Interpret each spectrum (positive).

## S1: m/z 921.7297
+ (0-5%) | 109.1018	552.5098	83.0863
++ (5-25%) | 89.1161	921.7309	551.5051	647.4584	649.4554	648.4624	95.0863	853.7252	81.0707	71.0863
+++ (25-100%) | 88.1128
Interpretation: Low-mass fragments fit 95.0863 C7H11+, 88.1128 C5H14N+, 81.0707 C6H9+, 71.0863 C5H11+. RT 16.5 min.

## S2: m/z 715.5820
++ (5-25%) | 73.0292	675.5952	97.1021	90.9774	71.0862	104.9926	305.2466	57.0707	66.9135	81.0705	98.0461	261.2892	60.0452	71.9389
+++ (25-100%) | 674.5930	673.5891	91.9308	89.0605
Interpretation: Tentative composition C47H80KO2+. Another ion of the same compound would help confirm this. RT 17.3 min.

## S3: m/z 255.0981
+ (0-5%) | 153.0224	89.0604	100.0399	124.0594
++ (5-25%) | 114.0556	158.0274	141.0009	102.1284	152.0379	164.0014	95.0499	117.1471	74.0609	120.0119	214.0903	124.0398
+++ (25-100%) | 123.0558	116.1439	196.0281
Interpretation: [M]+ of C11H15N2O5; best candidate, uncertain: Nicotinamide riboside, NC(=O)c1ccc[n+](C2OC(CO)C(O)C2O)c1. RT 1.7 min.

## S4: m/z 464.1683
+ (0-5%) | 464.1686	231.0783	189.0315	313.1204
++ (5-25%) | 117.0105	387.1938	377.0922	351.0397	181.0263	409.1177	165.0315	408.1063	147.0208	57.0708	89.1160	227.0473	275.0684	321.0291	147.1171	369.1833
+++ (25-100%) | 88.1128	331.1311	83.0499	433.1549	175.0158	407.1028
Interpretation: Tentative composition C20H33O8P2+. The selected precursor is its M+1 isotope peak. RT 2.2 min.

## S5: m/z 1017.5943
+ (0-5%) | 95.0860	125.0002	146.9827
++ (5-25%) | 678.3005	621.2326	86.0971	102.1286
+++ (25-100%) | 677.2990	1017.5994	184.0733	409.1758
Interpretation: Low-mass fragments fit 102.1286 C6H16N+, 86.0971 C5H12N+. RT 12.9 min.

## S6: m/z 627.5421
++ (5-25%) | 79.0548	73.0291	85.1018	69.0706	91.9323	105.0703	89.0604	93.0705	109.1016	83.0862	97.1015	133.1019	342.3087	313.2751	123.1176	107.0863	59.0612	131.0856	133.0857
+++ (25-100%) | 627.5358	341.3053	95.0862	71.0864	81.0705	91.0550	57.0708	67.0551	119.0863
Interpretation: Low-mass fragments fit 133.1019 C10H13+, 123.1176 C9H15+, 119.0863 C9H11+, 109.1016 C8H13+, 107.0863 C8H11+, 105.0703 C8H9+, 97.1015 C7H13+, 95.0862 C7H11+, 93.0705 C7H9+, 91.0550 C7H7+, 89.0604 C4H9O2+, 85.1018 C6H13+, 83.0862 C6H11+, 81.0705 C6H9+, 79.0548 C6H7+, 73.0291 C3H5O2+, 71.0864 C5H11+, 69.0706 C5H9+, 67.0551 C5H7+, 59.0612 C2H7N2+, 57.0708 C4H9+. RT 12.1 min.

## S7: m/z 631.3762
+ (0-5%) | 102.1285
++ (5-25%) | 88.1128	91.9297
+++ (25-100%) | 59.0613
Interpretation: Low-mass fragments fit 88.1128 C5H14N+, 59.0613 C2H7N2+. RT 4.8 min.

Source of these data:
Source: Homo sapiens
Instrument: Q-Exactive
Preparation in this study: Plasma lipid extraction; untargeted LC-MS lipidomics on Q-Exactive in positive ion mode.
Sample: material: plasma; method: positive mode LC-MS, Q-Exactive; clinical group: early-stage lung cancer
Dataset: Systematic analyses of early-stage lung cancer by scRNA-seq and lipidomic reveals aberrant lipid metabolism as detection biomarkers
